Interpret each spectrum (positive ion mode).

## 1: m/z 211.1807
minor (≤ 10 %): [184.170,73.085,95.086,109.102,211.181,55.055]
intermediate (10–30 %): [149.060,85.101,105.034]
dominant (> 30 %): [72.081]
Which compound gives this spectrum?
C12H23N2O+; most likely C12H22N2O as [M+H]+. No structure assigned. Retention 4.0 min.
Peak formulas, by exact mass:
- 72.081: C4H10N+
- 85.101: C6H13+
- 105.034: C7H5O+
- 184.170: C11H22NO+ (loss of HCN)
- 211.181: precursor

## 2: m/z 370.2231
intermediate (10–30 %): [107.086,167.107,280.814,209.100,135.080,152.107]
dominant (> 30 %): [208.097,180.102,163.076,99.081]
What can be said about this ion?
Best ion formula, uncertain: C19H32NO6+. The call may need more than this one scan. Retention 3.9 min.
Peak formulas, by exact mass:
- 99.081: C6H11O+
- 107.086: C8H11+
- 135.080: C9H11O+
- 152.107: C9H14NO+
- 163.076: C10H11O2+
- 167.107: C10H15O2+
- 180.102: C10H14NO2+
- 208.097: C11H14NO3+

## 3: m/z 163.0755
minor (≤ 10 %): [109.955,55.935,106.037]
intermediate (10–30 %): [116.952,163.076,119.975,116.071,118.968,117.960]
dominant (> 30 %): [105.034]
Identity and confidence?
Composition C10H11O2+; not identified further. Retention 4.0 min.

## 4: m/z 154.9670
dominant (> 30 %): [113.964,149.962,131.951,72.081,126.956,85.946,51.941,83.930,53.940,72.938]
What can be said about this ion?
Likely inorganic or metal-containing ion. Retention 4.0 min.

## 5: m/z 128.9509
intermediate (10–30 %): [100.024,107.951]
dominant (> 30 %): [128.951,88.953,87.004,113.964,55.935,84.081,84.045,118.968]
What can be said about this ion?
No formula scored well. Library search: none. Retention 4.0 min.

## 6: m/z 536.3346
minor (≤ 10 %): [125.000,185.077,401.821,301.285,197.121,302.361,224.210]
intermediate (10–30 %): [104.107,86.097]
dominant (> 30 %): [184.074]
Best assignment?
C26H51NO8P+; most likely C26H50NO8P as [M+H]+. No structure assigned. Class: Glycerophospholipids. Retention 4.0 min.
Peak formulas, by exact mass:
- 86.097: C5H12N+
- 104.107: C5H14NO+
- 125.000: C2H6O4P+
- 184.074: C5H15NO4P+

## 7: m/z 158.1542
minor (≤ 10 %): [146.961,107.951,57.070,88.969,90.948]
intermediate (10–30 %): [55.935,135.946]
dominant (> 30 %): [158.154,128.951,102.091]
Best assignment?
C9H20NO+; most likely C9H19NO as [M+H]+. No structure assigned. Retention 3.9 min.

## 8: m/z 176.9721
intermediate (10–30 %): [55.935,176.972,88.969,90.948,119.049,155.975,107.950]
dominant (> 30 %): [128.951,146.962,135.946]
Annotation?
Likely inorganic or metal-containing ion. Retention 3.9 min.

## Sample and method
Organism or sample type: Mus musculus
Instrument: Q Exactive
Study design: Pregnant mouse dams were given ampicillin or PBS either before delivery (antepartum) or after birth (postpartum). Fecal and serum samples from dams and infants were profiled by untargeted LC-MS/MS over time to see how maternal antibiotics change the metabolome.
Method: C18 positive mode DDA Q Exactive
Study: Maternal Infant Mouse Antibiotics
Accession: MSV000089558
